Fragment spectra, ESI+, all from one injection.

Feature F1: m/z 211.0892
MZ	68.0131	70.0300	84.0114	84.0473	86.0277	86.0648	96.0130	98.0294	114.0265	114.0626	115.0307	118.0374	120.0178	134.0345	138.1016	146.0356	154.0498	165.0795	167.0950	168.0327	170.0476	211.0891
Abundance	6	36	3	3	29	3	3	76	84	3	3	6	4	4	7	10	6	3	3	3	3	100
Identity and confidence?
By mass alone: 68.0131 C3H2NO+. RT = 32 s

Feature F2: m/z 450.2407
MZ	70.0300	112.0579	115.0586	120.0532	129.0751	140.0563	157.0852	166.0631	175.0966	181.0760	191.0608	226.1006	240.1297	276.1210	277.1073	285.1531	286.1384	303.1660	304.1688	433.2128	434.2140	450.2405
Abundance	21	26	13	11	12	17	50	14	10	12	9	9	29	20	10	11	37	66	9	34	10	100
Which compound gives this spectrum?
Neutral losses: NH3 to 433.2128. RT = 33 s

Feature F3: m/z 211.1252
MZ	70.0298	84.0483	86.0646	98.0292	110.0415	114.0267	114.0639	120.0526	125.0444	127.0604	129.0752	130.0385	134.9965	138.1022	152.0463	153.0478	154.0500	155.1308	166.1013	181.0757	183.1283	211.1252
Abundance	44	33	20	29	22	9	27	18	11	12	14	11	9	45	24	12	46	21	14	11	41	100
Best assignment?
Unassigned. RT = 38 s

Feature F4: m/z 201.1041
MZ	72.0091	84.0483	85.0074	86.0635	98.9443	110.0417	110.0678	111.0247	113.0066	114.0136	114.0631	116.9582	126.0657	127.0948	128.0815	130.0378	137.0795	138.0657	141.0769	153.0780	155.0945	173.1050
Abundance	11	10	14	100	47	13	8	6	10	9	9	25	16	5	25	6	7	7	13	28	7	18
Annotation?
Unassigned. RT = 40 s

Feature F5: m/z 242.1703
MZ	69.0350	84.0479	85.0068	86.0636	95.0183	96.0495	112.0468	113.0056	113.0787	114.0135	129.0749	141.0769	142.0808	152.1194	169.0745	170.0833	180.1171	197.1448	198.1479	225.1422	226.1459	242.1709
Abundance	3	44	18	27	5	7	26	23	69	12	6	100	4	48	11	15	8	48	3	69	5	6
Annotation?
Neutral losses: NH3 to 225.1422. By mass alone: 141.0769 C5H9N4O+. RT = 41 s

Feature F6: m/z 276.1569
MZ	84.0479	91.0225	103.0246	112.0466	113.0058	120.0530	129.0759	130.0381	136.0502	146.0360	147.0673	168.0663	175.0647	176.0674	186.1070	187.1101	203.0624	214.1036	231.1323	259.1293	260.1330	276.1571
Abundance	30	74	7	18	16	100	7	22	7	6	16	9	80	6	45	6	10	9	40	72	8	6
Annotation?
Neutral losses: NH3 to 259.1293. RT = 42 s

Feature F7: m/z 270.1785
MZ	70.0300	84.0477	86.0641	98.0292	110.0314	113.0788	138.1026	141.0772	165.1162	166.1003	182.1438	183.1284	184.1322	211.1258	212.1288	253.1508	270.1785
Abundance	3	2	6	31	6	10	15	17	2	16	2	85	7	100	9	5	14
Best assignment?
No annotation. RT = 55 s

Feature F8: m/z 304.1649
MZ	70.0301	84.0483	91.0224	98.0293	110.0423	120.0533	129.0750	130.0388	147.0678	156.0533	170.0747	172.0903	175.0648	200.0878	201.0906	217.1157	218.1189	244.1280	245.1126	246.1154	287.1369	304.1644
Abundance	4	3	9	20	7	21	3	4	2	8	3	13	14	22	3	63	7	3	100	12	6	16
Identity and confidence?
Likely magnesium adduct ion: MgC14H29O3Cl+. RT = 55 s

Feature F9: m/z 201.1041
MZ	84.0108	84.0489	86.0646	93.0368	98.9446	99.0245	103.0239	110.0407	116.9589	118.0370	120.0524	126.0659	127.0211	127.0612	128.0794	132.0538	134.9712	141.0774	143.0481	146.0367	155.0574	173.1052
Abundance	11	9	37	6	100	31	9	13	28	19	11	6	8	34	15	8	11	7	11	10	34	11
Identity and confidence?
Neutral losses: C3H9NO2 to 110.0407. RT = 65 s

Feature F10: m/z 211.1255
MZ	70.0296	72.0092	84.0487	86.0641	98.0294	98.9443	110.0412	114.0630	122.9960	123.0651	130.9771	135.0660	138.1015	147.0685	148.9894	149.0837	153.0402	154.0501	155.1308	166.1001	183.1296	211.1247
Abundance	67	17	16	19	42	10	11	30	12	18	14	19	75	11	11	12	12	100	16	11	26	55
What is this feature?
Neutral losses: CO to 183.1296. RT = 68 s

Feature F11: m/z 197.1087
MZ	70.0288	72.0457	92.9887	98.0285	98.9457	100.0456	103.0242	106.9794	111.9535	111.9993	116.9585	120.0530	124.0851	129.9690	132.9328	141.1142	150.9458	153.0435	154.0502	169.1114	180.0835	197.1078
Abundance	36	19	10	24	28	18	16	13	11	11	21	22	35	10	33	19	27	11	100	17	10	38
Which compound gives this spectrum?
No annotation. RT = 70 s

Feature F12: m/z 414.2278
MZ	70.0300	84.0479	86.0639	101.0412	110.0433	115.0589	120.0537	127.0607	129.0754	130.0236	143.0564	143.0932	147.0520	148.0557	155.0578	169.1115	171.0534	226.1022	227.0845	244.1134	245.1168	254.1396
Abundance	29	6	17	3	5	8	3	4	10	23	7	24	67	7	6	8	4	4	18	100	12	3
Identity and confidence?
Likely magnesium adduct ion: MgC18H36N3O4S+. RT = 71 s

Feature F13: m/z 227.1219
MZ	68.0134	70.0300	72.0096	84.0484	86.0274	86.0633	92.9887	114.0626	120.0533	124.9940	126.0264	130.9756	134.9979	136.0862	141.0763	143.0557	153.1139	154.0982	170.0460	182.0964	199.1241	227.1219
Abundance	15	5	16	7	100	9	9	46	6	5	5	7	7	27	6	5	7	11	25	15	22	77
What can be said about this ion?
By mass alone: 153.1139 C7H13N4+, 68.0134 C3H2NO+. RT = 83 s

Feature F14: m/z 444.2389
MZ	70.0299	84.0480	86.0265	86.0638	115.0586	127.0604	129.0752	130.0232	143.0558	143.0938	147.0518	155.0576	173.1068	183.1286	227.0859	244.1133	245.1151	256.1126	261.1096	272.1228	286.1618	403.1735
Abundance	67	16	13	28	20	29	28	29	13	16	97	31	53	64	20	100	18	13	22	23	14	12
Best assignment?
By mass alone: 173.1068 C11H13N2+. RT = 97 s

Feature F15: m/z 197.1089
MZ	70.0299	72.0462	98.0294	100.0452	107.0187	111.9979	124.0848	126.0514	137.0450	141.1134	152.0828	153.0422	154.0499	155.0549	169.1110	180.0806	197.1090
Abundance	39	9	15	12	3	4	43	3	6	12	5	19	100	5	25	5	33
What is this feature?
Unassigned. RT = 102 s

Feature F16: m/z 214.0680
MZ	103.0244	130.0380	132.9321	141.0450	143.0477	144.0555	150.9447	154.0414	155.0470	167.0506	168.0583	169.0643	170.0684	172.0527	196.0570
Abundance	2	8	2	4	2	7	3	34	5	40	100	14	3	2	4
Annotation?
Likely calcium adduct ion: CaC12H14O+. RT = 105 s

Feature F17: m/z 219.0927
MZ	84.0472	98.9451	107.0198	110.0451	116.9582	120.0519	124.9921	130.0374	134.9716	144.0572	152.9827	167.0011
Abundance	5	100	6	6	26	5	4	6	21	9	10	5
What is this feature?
Likely inorganic or metal-containing ion. RT = 106 s

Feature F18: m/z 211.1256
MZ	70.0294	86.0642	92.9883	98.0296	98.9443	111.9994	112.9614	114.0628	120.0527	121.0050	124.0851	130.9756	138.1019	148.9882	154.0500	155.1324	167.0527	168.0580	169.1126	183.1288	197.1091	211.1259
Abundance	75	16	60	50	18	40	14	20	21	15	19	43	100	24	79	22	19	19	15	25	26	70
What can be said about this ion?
Unassigned. RT = 109 s

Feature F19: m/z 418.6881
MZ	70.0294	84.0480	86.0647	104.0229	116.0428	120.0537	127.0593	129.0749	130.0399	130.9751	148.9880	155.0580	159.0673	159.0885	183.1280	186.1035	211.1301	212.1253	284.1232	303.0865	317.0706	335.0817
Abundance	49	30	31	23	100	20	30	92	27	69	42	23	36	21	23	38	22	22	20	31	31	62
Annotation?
By mass alone: 130.0399 C7H4N3+. RT = 109 s

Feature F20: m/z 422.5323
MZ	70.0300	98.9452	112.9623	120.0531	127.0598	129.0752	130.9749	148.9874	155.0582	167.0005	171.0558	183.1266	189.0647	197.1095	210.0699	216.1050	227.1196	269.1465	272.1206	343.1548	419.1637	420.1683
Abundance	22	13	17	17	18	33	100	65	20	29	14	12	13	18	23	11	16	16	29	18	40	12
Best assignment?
Likely inorganic or metal-containing ion. This scan alone may not settle the call. RT = 121 s

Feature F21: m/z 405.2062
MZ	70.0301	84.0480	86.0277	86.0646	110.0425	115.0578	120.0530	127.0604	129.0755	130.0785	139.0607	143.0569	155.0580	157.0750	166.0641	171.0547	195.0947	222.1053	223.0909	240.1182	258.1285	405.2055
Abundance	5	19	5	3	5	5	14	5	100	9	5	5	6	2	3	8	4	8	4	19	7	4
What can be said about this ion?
Likely magnesium adduct ion: MgC14H34N2O8Na+. RT = 130 s

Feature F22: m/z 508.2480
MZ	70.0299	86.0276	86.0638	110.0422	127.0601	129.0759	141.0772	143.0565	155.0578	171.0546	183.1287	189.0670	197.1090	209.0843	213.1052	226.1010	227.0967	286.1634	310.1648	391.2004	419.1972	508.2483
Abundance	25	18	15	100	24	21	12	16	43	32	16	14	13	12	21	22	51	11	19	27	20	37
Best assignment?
By mass alone: 141.0772 C5H9N4O+. RT = 137 s

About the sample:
Species: Staphylococcus sp.
Acquired on: impact HD
Material: culture extract of skin isolate
Setting: human skin isolate
Medium: TSB
Extract: SPE HLB, 100% MeOH elution
Study: Human Skin Microbiome Isolates
Keywords: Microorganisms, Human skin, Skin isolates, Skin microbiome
